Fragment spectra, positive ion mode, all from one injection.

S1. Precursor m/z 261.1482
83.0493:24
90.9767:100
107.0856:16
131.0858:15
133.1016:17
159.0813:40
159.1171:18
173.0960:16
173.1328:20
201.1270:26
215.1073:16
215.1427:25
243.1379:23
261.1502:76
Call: Fragments with one fitting formula: 173.1328 C13H17+, 159.1171 C12H15+, 133.1016 C10H13+, 131.0858 C10H11+, 107.0856 C8H11+, 83.0493 C5H7O+. Formula: undetermined. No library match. RT 7.2 min.

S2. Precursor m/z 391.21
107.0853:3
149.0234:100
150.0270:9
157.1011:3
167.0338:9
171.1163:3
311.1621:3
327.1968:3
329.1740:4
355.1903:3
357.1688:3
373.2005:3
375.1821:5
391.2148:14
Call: Formula: undetermined. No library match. RT 7.4 min.

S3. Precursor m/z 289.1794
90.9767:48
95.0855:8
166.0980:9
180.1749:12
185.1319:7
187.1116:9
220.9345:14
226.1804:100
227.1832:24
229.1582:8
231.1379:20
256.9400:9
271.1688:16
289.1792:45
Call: Fragments with one fitting formula: 95.0855 C7H11+. Formula: undetermined. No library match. RT 7.3 min.

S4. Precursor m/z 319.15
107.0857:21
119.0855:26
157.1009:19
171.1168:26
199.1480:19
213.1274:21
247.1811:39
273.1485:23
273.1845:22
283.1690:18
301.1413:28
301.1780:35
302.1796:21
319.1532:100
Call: Fragments with one fitting formula: 157.1009 C12H13+, 119.0855 C9H11+, 107.0857 C8H11+. Formula: undetermined. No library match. RT 7.3 min.

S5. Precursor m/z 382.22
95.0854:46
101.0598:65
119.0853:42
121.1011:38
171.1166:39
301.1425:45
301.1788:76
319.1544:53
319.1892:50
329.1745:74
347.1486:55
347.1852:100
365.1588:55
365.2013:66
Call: Fragments with one fitting formula: 171.1166 C13H15+, 121.1011 C9H13+, 119.0853 C9H11+, 101.0598 C5H9O2+, 95.0854 C7H11+. Formula: undetermined. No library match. RT 7.2 min.

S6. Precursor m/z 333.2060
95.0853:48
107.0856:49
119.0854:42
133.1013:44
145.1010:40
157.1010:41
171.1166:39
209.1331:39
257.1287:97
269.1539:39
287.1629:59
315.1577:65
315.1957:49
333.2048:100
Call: Fragments with one fitting formula: 171.1166 C13H15+, 157.1010 C12H13+, 145.1010 C11H13+, 133.1013 C10H13+, 119.0854 C9H11+, 107.0856 C8H11+, 95.0853 C7H11+. Formula: undetermined. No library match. RT 7.3 min.

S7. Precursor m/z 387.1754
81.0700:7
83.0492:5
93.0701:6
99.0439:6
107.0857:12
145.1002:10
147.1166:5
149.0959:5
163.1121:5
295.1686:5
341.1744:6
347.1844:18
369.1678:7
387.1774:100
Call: Fragments with one fitting formula: 163.1121 C11H15O+, 147.1166 C11H15+, 107.0857 C8H11+, 93.0701 C7H9+, 81.0700 C6H9+. Formula: undetermined. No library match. RT 7.4 min.

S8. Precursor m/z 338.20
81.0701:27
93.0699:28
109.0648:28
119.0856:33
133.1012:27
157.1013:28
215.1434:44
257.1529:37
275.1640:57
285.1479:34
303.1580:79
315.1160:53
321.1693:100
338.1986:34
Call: Fragments with one fitting formula: 157.1013 C12H13+, 133.1012 C10H13+, 119.0856 C9H11+, 93.0699 C7H9+, 81.0701 C6H9+. Formula: undetermined. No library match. RT 7.2 min.

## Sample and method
Source given for the study: environmental samples
MS platform: Q Exactive
Study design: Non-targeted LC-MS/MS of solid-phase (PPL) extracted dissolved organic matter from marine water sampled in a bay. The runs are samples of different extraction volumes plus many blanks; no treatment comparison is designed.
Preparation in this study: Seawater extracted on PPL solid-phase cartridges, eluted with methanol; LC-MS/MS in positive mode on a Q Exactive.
Extract: PPL solid-phase extraction
Method: positive mode
Material: seawater dissolved organic matter
Study: Marine DOM Hawaii K-Bay Survey
MassIVE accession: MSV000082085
